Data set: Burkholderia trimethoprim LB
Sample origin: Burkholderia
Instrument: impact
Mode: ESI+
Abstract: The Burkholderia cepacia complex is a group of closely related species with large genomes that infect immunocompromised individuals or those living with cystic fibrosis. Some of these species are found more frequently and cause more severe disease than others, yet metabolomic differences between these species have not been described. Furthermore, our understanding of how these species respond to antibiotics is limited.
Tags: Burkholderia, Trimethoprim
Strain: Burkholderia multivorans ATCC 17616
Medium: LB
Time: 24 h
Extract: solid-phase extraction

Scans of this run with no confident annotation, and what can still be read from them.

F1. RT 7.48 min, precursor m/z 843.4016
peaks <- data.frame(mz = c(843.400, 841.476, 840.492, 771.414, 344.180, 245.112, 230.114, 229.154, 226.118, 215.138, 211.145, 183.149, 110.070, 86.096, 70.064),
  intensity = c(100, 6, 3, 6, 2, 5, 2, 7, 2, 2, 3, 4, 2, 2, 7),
  annotation = c("precursor", NA, NA, NA, NA, NA, NA, NA, NA, "C10H19N2O3+", NA, NA, "C5H8N3+", "C5H12N+", "C4H8N+"))
What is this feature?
Tentative composition C41H56N8NaO10+. Another ion of the same compound would help confirm this. Estimated probability 0.51.

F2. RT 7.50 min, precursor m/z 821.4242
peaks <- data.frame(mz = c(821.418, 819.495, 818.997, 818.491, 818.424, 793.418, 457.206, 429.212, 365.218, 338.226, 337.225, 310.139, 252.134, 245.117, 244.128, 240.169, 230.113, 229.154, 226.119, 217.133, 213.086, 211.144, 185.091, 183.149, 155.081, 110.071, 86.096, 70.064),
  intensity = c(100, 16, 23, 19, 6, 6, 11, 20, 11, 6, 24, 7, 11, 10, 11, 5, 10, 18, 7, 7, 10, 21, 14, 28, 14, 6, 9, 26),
  annotation = c("precursor", NA, NA, NA, NA, "C40H57N8O9+", NA, NA, NA, NA, NA, NA, "C12H18N3O3+", "C15H17O3+", NA, "C12H22N3O2+", NA, "C11H21N2O3+", NA, "C13H17N2O+", "C9H13N2O4+", NA, "C8H13N2O3+", NA, "C7H11N2O2+", "C5H8N3+", "C5H12N+", "C4H8N+"))
Best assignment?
Tentative composition C41H57N8O10+. Estimated probability 0.61.

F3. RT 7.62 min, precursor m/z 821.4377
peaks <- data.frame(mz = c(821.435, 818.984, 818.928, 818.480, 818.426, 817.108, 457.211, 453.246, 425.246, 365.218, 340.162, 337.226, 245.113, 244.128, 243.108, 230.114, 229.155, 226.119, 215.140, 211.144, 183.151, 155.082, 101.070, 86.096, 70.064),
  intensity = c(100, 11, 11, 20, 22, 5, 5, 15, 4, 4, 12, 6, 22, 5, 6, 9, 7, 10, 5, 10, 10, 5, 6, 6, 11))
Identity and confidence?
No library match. No formula scored well. Low-mass fragments fit 101.070 C4H9N2O+, 86.096 C5H12N+, 70.064 C4H8N+. Commonly read as 86.096 (leucine or isoleucine immonium), 70.064 (proline immonium), though other structures fit.
